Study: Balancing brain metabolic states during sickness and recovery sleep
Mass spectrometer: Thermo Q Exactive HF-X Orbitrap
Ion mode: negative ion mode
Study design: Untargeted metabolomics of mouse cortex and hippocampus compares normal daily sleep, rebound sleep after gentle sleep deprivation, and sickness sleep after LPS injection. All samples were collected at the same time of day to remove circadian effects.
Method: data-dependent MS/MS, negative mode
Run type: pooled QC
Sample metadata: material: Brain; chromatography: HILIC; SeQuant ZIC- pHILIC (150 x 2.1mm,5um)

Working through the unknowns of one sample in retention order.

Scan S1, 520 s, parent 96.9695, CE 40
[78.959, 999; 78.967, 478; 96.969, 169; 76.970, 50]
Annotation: Likely inorganic or metal-containing ion. This scan alone may not settle the call. (p = 0.78)

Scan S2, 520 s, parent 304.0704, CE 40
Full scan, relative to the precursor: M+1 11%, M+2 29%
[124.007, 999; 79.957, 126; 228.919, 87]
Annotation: Ranked ion formulas (unconfirmed): C8H18NO9S-, score 0.16. Losses from the precursor: C6H12O6 to 124.007.

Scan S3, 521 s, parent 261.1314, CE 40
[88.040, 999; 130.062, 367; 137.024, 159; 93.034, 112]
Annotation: No annotation.

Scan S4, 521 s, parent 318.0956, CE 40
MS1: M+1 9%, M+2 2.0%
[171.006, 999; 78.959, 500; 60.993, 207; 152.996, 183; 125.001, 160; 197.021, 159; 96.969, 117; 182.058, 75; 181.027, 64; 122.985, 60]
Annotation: Ranked ion formulas (unconfirmed): C9H21NO9P-, score 0.85. Under C9H21NO9P-: fragments: 182.058 C5H13NO4P-, 181.027 C5H10O5P-, 171.006 C3H8O6P-, 152.996 C3H6O5P-, 125.001 C2H6O4P-, 122.985 C2H4O4P-, 96.969 H2O4P-, 78.959 O3P-, 60.993 CHO3-.

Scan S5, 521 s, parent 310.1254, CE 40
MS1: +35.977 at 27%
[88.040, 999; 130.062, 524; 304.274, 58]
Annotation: Ranked ion formulas (unconfirmed): C10H20N3O8-, score 0.84. Under C10H20N3O8-: fragment formulas: 130.062 C4H8N3O2-, 88.040 C3H6NO2-. Losses from the precursor: C6H12O6 to 130.062.

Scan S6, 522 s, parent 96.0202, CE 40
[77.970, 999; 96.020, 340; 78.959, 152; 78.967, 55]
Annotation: Likely inorganic or metal-containing ion. (p = 0.80) The spectrum may be mixed.

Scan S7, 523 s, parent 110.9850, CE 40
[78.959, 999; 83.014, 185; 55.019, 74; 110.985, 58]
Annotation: Likely Methyl dihydrogen phosphate, COP(=O)(O)O (CH5O4P, [M-H]-). (p = 0.74) The spectrum may be mixed.
Fragment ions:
  110.985 CH4O4P- (precursor)
  78.959 O3P- metaphosphate
Candidates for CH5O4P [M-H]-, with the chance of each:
  0.74 Methyl dihydrogen phosphate, COP(=O)(O)O
  0.26 not listed

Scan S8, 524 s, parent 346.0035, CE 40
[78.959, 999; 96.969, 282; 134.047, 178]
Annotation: Likely inorganic or metal-containing ion. (p = 0.80) The spectrum may be mixed.

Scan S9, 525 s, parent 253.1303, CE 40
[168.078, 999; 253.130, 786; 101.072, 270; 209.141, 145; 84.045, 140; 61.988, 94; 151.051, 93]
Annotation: Tentatively Homoanserine, Cn1cncc1CC(NC(=O)CCCN)C(=O)O (C11H18N4O3, [M-H]-). (p = 0.50).
Fragment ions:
  253.130 C11H17N4O3- (precursor)
  209.141 C10H17N4O-
  168.078 C7H10N3O2-
  151.051 C7H7N2O2-
  101.072 C4H9N2O-
  84.045 C4H6NO-
Candidates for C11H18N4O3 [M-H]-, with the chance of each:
  0.50 Homoanserine, Cn1cncc1CC(NC(=O)CCCN)C(=O)O
  0.50 not listed

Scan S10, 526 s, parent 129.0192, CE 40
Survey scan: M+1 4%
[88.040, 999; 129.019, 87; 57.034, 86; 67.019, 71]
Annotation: Ion formula C5H5O4-; adduct and structure open. Much of the strong signal is not assigned to this ion.

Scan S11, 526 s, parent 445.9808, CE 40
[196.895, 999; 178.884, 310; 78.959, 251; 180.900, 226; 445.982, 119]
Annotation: Likely inorganic or metal-containing ion. (p = 0.80)

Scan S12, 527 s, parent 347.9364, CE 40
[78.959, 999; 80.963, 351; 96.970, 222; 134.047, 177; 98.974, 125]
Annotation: Likely inorganic or metal-containing ion. (p = 0.80) The spectrum may be mixed.

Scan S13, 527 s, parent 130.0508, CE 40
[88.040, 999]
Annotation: Ion formula C5H8NO3-; adduct and structure open. Class: Carboxylic acids and derivatives. This scan alone may not settle the call. (p = 0.98) The spectrum may be mixed.
Fragment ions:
  88.040 C3H6NO2-

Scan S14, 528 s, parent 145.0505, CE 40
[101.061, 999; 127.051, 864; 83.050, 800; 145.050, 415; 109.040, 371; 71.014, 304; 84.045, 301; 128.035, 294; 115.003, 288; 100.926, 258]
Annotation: Ion formula C6H9O4-; adduct and structure open. The spectrum may be mixed.

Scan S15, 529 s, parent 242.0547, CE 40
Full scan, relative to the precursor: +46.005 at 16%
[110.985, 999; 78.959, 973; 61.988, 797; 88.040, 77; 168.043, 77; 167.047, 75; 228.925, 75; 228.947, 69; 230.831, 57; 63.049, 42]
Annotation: Ranked ion formulas (unconfirmed): C5H13N3O6P-, score 0.23.
